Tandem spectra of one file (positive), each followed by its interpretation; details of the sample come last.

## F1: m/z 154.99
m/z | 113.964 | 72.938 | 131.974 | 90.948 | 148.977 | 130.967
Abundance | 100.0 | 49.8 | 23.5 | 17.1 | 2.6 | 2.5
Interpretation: Reads as inorganic or metal-containing ion. Confidence 0.80. Elutes at 4.1 min.

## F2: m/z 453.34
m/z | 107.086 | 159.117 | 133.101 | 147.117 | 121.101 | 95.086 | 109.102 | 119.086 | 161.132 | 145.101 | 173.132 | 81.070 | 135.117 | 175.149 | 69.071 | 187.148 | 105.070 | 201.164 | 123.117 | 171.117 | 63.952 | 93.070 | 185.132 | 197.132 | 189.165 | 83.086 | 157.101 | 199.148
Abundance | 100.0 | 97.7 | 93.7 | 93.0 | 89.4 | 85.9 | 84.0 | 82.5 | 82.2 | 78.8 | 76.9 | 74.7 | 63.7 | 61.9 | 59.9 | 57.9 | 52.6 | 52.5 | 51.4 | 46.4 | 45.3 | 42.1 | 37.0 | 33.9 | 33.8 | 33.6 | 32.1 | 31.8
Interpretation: Small ions: 173.132 C13H17+, 171.117 C13H15+, 161.132 C12H17+, 159.117 C12H15+, 157.101 C12H13+, 145.101 C11H13+, 119.086 C9H11+, 109.102 C8H13+, 107.086 C8H11+, 105.070 C8H9+, 95.086 C7H11+, 93.070 C7H9+, 83.086 C6H11+, 81.070 C6H9+, 69.071 C5H9+. Elutes at 4.0 min.

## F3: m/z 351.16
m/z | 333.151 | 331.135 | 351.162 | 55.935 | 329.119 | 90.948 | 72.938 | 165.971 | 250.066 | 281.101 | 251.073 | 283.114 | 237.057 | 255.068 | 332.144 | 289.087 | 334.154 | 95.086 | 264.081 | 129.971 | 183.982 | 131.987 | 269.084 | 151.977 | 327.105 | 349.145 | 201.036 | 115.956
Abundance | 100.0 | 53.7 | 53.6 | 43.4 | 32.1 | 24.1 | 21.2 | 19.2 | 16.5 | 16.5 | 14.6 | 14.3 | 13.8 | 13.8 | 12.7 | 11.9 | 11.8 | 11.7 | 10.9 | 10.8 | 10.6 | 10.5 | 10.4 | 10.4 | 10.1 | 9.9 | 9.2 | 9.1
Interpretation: Reads as iron adduct ion (FeC16H32O3Na+). Confidence 0.77. Elutes at 4.0 min.

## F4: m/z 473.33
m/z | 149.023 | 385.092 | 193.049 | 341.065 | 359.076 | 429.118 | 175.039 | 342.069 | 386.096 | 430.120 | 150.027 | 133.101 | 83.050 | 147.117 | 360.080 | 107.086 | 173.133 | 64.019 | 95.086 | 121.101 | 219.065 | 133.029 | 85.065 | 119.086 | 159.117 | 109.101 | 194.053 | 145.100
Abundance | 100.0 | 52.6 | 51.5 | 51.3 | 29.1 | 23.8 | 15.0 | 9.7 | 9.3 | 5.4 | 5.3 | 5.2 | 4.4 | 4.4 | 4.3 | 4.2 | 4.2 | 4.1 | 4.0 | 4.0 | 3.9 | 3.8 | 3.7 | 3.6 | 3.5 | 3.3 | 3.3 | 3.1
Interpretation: Small ions: 149.023 C8H5O3+. Often a marker: 149.023 (phthalate); isomers are possible. Elutes at 4.0 min.

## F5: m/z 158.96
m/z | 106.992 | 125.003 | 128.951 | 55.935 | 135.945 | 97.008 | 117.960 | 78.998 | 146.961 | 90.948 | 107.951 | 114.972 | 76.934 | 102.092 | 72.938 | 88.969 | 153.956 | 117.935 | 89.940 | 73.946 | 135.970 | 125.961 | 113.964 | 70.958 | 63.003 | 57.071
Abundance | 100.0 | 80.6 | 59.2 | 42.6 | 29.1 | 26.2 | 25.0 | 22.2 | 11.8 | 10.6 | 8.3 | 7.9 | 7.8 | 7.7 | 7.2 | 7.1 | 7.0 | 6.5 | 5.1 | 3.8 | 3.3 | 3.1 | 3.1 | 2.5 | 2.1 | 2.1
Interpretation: Reads as calcium adduct ion (CaC4H2NO2Na+). Confidence 0.69. Elutes at 4.1 min.

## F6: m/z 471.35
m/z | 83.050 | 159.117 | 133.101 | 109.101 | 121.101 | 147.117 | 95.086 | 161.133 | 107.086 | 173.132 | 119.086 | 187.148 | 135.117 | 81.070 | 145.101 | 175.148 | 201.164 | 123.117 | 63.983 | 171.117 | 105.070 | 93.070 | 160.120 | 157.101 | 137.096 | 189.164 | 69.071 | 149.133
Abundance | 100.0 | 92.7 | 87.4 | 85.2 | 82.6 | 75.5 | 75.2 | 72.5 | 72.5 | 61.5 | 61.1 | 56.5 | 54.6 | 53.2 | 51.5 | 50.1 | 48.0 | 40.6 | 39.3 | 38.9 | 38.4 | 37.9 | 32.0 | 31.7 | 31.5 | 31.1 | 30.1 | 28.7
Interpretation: Small ions: 173.132 C13H17+, 171.117 C13H15+, 161.133 C12H17+, 159.117 C12H15+, 145.101 C11H13+, 137.096 C9H13O+, 119.086 C9H11+, 109.101 C8H13+, 107.086 C8H11+, 105.070 C8H9+, 95.086 C7H11+, 93.070 C7H9+, 83.050 C5H7O+, 81.070 C6H9+, 69.071 C5H9+. Elutes at 4.1 min.

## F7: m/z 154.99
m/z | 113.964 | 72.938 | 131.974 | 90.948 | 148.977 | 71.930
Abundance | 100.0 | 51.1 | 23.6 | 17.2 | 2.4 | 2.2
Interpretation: Reads as inorganic or metal-containing ion. Confidence 0.80. Elutes at 4.0 min.

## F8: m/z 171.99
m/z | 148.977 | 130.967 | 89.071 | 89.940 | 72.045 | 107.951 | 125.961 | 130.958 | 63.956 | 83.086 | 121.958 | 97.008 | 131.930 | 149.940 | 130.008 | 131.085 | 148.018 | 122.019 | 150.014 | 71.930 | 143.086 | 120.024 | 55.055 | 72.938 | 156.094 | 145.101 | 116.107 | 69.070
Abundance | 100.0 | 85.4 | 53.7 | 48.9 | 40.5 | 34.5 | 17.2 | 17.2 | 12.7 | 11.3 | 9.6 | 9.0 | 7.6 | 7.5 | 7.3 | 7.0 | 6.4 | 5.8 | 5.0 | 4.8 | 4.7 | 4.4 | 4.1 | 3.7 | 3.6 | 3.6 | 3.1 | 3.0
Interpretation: Reads as inorganic or metal-containing ion. Confidence 0.80. Elutes at 4.1 min.

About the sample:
Species: Euphorbiaceae
Mass spectrometer: Q-Exactive Plus
Preparation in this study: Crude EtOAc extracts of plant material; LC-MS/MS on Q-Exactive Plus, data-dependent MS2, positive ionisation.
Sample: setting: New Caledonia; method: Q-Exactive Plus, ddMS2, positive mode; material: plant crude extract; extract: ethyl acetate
Study: New Caledonian Euphorbiaceae part2
Repository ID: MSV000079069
